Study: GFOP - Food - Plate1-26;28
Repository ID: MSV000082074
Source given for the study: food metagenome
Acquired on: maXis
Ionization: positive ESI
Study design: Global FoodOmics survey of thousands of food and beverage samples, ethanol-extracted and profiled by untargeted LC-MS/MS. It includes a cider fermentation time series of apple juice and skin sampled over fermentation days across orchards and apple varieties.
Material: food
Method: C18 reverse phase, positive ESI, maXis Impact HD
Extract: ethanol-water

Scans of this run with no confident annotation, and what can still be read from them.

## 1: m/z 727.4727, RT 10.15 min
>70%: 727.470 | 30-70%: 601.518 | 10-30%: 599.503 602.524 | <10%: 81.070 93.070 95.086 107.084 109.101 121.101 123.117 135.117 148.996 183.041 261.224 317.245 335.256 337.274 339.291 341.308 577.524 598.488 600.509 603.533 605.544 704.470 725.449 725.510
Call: By mass alone: 135.117 C10H15+, 123.117 C9H15+, 121.101 C9H13+, 109.101 C8H13+, 95.086 C7H11+, 81.070 C6H9+.

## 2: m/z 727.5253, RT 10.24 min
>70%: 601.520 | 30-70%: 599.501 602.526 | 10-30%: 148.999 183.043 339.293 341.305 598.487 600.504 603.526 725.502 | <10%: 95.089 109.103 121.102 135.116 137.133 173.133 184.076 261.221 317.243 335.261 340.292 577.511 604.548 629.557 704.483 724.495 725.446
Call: Ion C41H76O8P+, likely [M+H]+ of C41H75O8P; structure open. Likely class: Glycerophospholipids.
Possible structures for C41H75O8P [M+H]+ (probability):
  CCC=CCC=CCC=CCCCCCCCC(=O)OC(COC(=O)CCCCCCCCCCCCCCCCC)COP(=O)(O)OCC, p=0.30
  CCCCCC=CCC=CCCCCCCCCCC(=O)OC(COC(=O)CCCCCCCC=CCCCCCC)COP(=O)(O)OCC, p=0.05
  something else, p=0.65
Fragment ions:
  135.116 C10H15+
  137.133 C10H17+
  148.999 C4H6O4P+
  173.133 C13H17+
  183.043 C12H7O2+
  261.221 C18H29O+
  341.305 C21H41O3+
  599.501 C39H67O4+
  601.520 C39H69O4+

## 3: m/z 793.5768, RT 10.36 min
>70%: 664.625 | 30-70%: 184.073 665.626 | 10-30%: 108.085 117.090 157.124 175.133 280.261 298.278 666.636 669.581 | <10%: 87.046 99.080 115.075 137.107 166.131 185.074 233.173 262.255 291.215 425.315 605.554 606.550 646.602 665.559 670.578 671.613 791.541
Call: By mass alone: 137.107 C8H13N2+, 115.075 C6H11O2+, 99.080 C6H11O+.

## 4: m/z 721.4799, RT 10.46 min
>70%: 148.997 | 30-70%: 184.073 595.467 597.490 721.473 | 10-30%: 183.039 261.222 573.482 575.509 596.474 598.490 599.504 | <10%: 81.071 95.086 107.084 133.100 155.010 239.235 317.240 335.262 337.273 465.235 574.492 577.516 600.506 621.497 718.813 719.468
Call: By mass alone: 95.086 C7H11+.

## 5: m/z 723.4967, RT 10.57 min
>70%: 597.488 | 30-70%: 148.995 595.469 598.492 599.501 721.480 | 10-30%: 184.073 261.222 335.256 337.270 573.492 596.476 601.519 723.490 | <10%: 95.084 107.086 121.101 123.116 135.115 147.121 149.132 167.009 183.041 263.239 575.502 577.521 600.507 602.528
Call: Ion formula probably C41H72O8P+. The call may need more than this one scan.

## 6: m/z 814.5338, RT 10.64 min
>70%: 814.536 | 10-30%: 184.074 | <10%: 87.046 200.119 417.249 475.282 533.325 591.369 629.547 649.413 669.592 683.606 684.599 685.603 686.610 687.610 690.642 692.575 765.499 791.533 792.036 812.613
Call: Ion formula probably C45H78NNaO8P+. This ion alone may not settle the call.

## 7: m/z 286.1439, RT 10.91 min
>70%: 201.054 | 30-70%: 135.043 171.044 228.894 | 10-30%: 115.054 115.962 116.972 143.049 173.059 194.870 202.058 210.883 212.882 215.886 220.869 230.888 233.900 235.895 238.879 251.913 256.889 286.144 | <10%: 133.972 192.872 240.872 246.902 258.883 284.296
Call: Ion formula C17H20NO3+; adduct and structure open. Some main peaks are unassigned, so the spectrum may be mixed.

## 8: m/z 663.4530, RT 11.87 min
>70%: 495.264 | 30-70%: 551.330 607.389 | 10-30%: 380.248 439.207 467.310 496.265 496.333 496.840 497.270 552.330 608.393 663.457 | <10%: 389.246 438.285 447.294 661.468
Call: [M+H]+ of C42H63O4P, probably Tris(2,4-di-tert-butylphenyl)phosphate, CC(C)(C)c1ccc(OP(=O)(Oc2ccc(C(C)(C)C)cc2C(C)(C)C)Oc2ccc(C(C)(C)C)cc2C(C)(C)C)c(C(C)(C)C)c1.

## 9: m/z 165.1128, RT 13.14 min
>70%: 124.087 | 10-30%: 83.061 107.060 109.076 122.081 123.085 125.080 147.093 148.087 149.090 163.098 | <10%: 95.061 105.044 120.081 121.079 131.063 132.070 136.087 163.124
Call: Ion formula probably C8H13N4+.
Fragment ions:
  83.061 C4H7N2+ (C4H6N2 lost)
  95.061 C5H7N2+ (C3H6N2 lost)
  105.044 C6H5N2+ (C2H8N2 lost)
  107.060 C6H7N2+ (C2H6N2 lost)
  109.076 C6H9N2+ (C2H4N2 lost)
  124.087 C6H10N3+ (C2H3N lost)
  136.087 C7H10N3+ (CH3N lost)
  148.087 C8H10N3+ (NH3 lost)
